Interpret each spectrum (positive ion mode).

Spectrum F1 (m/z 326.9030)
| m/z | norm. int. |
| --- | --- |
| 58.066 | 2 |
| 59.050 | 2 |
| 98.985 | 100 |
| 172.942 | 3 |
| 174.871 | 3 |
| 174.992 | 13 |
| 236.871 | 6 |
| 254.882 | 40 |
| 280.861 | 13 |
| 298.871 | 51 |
Likely inorganic or metal-containing ion. Eluted at 52.6 min.

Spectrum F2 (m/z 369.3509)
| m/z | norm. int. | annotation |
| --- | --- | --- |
| 57.071 | 15 | C4H9+ |
| 69.070 | 14 | C5H9+ |
| 71.086 | 15 | C5H11+ |
| 81.070 | 33 | C6H9+ |
| 83.086 | 23 | C6H11+ |
| 95.086 | 42 | C7H11+ |
| 97.102 | 20 | C7H13+ |
| 107.086 | 13 | C8H11+ |
| 109.101 | 53 | C8H13+ |
| 111.117 | 13 | C8H15+ |
| 119.086 | 11 | C9H11+ |
| 121.101 | 17 | C9H13+ |
| 123.117 | 22 | C9H15+ |
| 133.101 | 14 | C10H13+ |
| 135.117 | 47 | C10H15+ |
| 137.132 | 10 | C10H17+ |
| 147.117 | 82 | C11H15+ |
| 149.132 | 25 | C11H17+ |
| 161.132 | 75 | C12H17+ |
| 163.148 | 10 | C12H19+ |
| 175.148 | 34 | C13H19+ |
| 189.164 | 17 | C14H21+ |
| 201.164 | 10 | C15H21+ |
| 203.179 | 16 | C15H23+ |
| 215.179 | 21 | C16H23+ |
| 217.195 | 12 | C16H25+ |
| 219.210 | 10 | C16H27+ |
| 229.195 | 11 | C17H25+ |
| 233.227 | 13 | C17H29+ |
| 243.210 | 20 |  |
| 247.242 | 10 | C18H31+ |
| 257.226 | 12 |  |
| 259.242 | 18 | C19H31+ |
| 273.258 | 9 | C20H33+ |
| 287.272 | 14 |  |
| 369.352 | 100 | C27H45+ precursor |
[M+H-2H2O]+ of C27H48O2; a weak lead is 5-beta-cholestan-3-beta,6-beta-diol, CC(C)CCCC(C)C1CCC2C3CC(O)C4CC(O)CCC4(C)C3CCC12C or something close to it. Class: Steroids and steroid derivatives. Eluted at 52.6 min.
Possible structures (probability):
Cholesterol, CC(C)CCCC(C)C1CCC2C3CC=C4CC(O)CCC4(C)C3CCC12C as [M+H-H2O]+ (30%)
5-beta-cholestan-3-beta,6-beta-diol, CC(C)CCCC(C)C1CCC2C3CC(O)C4CC(O)CCC4(C)C3CCC12C as [M+H-2H2O]+ (5%)
not listed (65%)

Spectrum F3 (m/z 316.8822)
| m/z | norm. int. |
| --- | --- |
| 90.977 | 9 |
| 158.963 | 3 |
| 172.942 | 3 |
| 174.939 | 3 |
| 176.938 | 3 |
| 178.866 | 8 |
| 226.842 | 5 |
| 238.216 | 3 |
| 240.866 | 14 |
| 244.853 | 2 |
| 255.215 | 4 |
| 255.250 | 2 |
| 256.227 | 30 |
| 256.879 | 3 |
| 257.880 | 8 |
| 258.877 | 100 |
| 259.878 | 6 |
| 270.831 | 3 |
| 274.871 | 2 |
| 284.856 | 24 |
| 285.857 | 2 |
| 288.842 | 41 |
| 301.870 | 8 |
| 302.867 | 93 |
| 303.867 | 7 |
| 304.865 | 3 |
Likely inorganic or metal-containing ion. Eluted at 53.3 min.

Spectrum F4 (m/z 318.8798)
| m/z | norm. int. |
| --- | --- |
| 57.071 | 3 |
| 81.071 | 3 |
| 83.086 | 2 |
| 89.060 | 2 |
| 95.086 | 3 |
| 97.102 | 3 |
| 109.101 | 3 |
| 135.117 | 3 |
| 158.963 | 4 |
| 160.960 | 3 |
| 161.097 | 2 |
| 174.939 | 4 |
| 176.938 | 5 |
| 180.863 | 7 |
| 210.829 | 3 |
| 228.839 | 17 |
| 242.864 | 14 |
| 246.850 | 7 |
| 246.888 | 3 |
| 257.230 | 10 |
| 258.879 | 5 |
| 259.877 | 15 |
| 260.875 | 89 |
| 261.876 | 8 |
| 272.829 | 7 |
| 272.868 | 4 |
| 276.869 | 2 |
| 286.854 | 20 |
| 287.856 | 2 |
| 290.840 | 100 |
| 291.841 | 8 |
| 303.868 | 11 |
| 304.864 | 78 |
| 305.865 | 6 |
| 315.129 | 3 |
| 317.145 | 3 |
Likely inorganic or metal-containing ion. Eluted at 53.3 min.

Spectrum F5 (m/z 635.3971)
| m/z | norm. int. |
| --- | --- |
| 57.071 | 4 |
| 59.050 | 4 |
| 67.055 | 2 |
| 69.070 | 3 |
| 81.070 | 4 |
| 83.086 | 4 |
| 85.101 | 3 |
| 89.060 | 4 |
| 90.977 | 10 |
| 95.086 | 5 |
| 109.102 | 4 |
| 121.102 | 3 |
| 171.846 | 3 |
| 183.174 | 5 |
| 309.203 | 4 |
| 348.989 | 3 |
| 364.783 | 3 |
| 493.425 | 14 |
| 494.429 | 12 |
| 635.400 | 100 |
Low-mass fragments fit 121.102 C9H13+, 109.102 C8H13+, 95.086 C7H11+, 89.060 C4H9O2+, 85.101 C6H13+, 83.086 C6H11+, 81.070 C6H9+, 69.070 C5H9+, 67.055 C5H7+, 59.050 C3H7O+. Commonly read as 89.060 (polyethylene glycol unit), though other structures fit. Formula: undetermined. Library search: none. Eluted at 53.7 min.

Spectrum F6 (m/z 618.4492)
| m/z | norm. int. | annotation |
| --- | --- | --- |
| 57.034 | 7 | C3H5O+ |
| 57.071 | 9 | C4H9+ |
| 59.050 | 16 | C3H7O+ |
| 67.055 | 3 |  |
| 69.070 | 3 |  |
| 71.086 | 8 | C5H11+ |
| 80.948 | 2 |  |
| 81.070 | 9 | C6H9+ |
| 83.086 | 8 | C6H11+ |
| 85.102 | 8 | C6H13+ |
| 89.060 | 8 |  |
| 90.977 | 8 |  |
| 95.086 | 17 | C7H11+ |
| 107.086 | 3 |  |
| 109.101 | 11 | C8H13+ |
| 183.175 | 4 | C12H23O+ |
| 201.185 | 3 |  |
| 257.211 | 100 | C15H29O3+ |
| 258.215 | 3 |  |
| 264.269 | 10 | C18H34N+ |
| 362.245 | 12 | C18H37NO4P+ |
| 362.784 | 4 |  |
| 366.778 | 3 |  |
| 383.205 | 2 |  |
| 435.868 | 2 |  |
| 437.873 | 2 |  |
| 519.313 | 4 |  |
| 538.441 | 2 |  |
| 578.031 | 3 |  |
Tentatively the lipid PE O-28:2 (C33H64NO7P, [M+H]+). Eluted at 53.9 min.

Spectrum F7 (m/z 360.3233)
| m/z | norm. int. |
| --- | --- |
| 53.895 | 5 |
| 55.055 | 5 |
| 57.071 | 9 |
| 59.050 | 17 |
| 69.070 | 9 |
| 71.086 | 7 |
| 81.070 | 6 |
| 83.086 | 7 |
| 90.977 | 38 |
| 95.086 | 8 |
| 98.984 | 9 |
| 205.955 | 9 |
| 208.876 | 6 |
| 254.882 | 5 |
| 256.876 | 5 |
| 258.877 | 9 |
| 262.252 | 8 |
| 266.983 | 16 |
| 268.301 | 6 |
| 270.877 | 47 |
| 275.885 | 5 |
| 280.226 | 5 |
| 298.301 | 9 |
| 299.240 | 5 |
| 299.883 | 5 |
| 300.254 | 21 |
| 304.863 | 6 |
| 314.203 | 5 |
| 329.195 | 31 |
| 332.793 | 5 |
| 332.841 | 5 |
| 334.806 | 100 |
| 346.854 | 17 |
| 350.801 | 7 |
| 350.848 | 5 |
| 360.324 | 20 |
The ion is C22H43NNaO+. This ion alone may not settle the call. Eluted at 54.1 min.

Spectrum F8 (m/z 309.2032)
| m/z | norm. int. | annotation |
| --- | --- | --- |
| 57.034 | 4 | C3H5O+ |
| 59.050 | 54 | C3H7O+ |
| 111.042 | 5 | C4H8NaO2+ |
| 111.117 | 3 | C8H15+ |
| 117.091 | 8 | C6H13O2+ |
| 181.086 | 4 |  |
| 221.152 | 6 | C12H22NaO2+ |
| 232.834 | 2 |  |
| 260.875 | 2 |  |
| 280.849 | 2 |  |
| 294.837 | 6 |  |
| 309.203 | 100 | C16H30NaO4+ precursor |
[M+Na]+ of C16H30O4; a weak lead is 2,2,4-Trimethyl-1,3-pentadienol diisobutyrate, CC(C)C(=O)OCC(C)(C)C(OC(=O)C(C)C)C(C)C or something close to it. Eluted at 54.2 min.
Possible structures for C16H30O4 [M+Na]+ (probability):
2,2,4-Trimethyl-1,3-pentadienol diisobutyrate, CC(C)C(=O)OCC(C)(C)C(OC(=O)C(C)C)C(C)C (30%)
not listed (70%)

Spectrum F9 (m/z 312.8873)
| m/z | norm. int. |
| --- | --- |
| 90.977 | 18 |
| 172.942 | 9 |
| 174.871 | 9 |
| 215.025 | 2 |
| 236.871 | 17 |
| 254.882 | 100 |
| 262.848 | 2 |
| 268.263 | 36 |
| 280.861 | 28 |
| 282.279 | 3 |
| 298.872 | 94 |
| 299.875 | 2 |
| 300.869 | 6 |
Likely inorganic or metal-containing ion. Eluted at 54.2 min.

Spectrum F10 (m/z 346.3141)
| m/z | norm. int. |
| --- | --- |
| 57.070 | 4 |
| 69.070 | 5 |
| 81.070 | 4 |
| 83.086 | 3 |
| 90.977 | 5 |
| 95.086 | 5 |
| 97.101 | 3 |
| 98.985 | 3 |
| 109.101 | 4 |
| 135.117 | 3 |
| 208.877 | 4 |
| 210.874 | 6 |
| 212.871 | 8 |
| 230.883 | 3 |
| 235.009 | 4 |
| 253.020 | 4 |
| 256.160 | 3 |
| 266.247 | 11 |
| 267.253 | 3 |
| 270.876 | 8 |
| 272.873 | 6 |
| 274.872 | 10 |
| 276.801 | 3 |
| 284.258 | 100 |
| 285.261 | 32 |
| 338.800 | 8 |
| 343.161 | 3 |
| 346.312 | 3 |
Low-mass fragments fit 95.086 C7H11+, 69.070 C5H9+. Formula: undetermined. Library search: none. Eluted at 54.4 min.

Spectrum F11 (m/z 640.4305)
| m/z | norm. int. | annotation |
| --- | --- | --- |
| 57.071 | 13 | C4H9+ |
| 59.050 | 24 | C3H7O+ |
| 67.055 | 10 | C5H7+ |
| 69.034 | 7 | C4H5O+ |
| 69.070 | 8 | C5H9+ |
| 71.086 | 9 | C5H11+ |
| 79.055 | 10 | C6H7+ |
| 81.070 | 36 | C6H9+ |
| 83.086 | 10 | C6H11+ |
| 89.060 | 10 |  |
| 90.977 | 30 |  |
| 94.995 | 7 |  |
| 95.086 | 48 | C7H11+ |
| 97.065 | 13 | C6H9O+ |
| 97.102 | 10 | C7H13+ |
| 101.060 | 47 | C5H9O2+ |
| 107.086 | 7 | C8H11+ |
| 109.101 | 30 | C8H13+ |
| 120.966 | 100 |  |
| 121.101 | 13 | C9H13+ |
| 137.133 | 7 | C10H17+ |
| 145.998 | 7 | C2H6NNaO3P+ |
| 164.008 | 87 | C2H8NNaO4P+ |
| 220.936 | 13 |  |
| 237.080 | 10 |  |
| 277.254 | 8 |  |
| 328.367 | 7 |  |
| 359.159 | 25 | C15H29NaO6P+ |
| 364.781 | 7 |  |
| 402.092 | 8 |  |
| 442.770 | 6 |  |
| 444.771 | 6 |  |
| 477.426 | 9 |  |
| 499.411 | 11 |  |
| 597.385 | 12 |  |
| 600.878 | 6 |  |
The ion is C33H64NNaO7P+. Class: Glycerophospholipids. Eluted at 54.6 min.

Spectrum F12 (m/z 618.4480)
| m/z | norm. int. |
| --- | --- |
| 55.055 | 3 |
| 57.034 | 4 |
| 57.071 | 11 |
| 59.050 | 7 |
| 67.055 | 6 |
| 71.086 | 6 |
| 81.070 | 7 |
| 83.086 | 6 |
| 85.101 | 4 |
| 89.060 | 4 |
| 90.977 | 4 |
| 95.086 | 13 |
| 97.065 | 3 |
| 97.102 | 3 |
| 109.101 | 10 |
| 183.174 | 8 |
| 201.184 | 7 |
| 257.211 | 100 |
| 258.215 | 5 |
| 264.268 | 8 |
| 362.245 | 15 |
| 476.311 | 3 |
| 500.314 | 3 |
The ion is C33H65NO7P+. Eluted at 54.8 min.

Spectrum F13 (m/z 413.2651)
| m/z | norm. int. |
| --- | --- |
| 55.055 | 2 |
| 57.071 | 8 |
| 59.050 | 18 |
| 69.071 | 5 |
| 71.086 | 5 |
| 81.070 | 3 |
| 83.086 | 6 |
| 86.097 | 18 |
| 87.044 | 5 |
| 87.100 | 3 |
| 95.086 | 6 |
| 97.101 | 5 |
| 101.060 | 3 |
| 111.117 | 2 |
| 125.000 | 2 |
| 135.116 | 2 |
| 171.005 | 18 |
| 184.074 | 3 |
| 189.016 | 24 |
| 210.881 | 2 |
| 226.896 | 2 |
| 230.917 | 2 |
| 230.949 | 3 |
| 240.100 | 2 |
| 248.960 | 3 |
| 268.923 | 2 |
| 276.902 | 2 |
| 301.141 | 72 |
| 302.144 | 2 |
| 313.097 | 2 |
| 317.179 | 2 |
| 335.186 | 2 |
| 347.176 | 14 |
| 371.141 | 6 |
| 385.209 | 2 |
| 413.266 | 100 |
Low-mass fragments fit 97.101 C7H13+, 95.086 C7H11+, 87.044 C4H7O2+, 86.097 C5H12N+, 83.086 C6H11+, 71.086 C5H11+, 69.071 C5H9+, 57.071 C4H9+. Formula: undetermined. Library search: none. Eluted at 54.8 min.

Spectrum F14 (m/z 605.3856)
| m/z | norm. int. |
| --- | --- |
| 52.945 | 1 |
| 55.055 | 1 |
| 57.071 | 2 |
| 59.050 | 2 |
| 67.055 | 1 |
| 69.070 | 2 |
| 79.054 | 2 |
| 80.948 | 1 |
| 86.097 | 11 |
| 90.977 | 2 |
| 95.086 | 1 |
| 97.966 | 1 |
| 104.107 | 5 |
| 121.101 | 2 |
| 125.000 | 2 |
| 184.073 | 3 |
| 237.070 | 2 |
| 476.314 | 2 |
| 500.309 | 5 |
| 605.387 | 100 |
Low-mass fragments fit 121.101 C9H13+, 104.107 C5H14NO+, 95.086 C7H11+, 86.097 C5H12N+, 79.054 C6H7+, 69.070 C5H9+, 67.055 C5H7+, 59.050 C3H7O+, 55.055 C4H7+. Commonly read as 104.107 (choline), though other structures fit. Formula: undetermined. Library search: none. Eluted at 54.9 min.

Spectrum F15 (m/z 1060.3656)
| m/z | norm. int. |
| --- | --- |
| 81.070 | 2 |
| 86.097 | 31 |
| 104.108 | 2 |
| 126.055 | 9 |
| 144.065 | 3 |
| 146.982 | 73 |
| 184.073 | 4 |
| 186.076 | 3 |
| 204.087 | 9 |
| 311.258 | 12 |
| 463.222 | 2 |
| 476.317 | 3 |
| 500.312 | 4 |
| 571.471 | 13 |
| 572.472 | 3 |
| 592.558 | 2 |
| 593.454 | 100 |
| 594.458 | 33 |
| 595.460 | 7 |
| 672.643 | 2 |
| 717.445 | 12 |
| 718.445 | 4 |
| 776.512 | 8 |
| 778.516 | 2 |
Low-mass fragments fit 126.055 C6H8NO2+, 86.097 C5H12N+. Formula: undetermined. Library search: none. Eluted at 54.9 min.

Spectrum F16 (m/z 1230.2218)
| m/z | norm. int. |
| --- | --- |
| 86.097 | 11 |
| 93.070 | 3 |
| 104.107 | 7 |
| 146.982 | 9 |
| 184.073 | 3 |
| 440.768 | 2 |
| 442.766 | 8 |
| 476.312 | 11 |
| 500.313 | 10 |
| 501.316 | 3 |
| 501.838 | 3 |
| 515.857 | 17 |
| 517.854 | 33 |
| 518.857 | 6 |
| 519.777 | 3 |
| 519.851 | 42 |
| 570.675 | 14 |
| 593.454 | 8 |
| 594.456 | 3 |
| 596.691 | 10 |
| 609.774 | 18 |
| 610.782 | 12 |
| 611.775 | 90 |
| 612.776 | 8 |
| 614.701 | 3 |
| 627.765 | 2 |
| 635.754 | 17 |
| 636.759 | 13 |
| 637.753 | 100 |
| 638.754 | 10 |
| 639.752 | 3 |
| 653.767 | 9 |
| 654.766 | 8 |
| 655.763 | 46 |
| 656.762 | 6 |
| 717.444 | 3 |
Low-mass fragments fit 104.107 C5H14NO+, 86.097 C5H12N+. Formula: undetermined. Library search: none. Eluted at 55.0 min.

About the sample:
Source: Bathymodiolus gladius
MS platform: Q Exactive
Preparation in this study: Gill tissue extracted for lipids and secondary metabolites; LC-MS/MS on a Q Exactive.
Sample metadata: material: gill tissue
Project: Bathymodiolus comp
Repository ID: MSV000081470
